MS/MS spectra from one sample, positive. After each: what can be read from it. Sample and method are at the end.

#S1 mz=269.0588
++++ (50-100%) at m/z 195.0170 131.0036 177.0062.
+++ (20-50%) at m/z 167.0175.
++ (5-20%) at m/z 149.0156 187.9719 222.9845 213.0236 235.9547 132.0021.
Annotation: Likely metal adduct ion. Confidence 0.63. Eluted at 1.4 min.

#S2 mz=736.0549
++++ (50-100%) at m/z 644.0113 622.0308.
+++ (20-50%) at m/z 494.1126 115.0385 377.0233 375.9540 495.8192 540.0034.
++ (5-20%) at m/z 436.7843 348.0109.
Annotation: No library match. No formula scored well. By mass alone: 115.0385 C5H7O3+. Eluted at 1.7 min.

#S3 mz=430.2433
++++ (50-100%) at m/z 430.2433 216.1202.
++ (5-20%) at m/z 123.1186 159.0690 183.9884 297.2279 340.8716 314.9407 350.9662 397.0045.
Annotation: Tentative composition C21H36NO8+. This scan alone may not settle the call. Eluted at 3.1 min.

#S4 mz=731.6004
++++ (50-100%) at m/z 184.0736 [C5H15NO4P+].
++ (5-20%) at m/z 731.5922 235.1110 [C17H15O+] 465.4621.
+ (0-5%) at m/z 124.9999 [C2H6O4P+] 325.1678 87.0550 [C3H7N2O+] 115.0403 164.9786 551.3413.
Annotation: Tentative composition C41H84N2O6P+. This scan alone may not settle the call. Confidence 0.75. Eluted at 6.5 min.

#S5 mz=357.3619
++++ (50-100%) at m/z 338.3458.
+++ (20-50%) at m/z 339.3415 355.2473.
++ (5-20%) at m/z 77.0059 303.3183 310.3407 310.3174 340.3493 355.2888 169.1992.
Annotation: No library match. No formula scored well. Eluted at 7.1 min.

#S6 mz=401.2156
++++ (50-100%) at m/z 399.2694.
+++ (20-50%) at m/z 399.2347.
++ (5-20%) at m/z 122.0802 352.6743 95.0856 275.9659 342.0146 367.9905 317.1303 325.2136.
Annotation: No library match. No formula scored well. By mass alone: 122.0802 C4H12NO3+, 95.0856 C7H11+. Eluted at 10.3 min.

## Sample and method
Sample origin: Homo sapiens
Mass spectrometer: maXis
Study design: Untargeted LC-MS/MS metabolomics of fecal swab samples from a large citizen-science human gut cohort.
Sample metadata: extract: 90% ethanol, resuspended in 50% methanol; material: feces
Study: AmericanGut3K dataset
Repository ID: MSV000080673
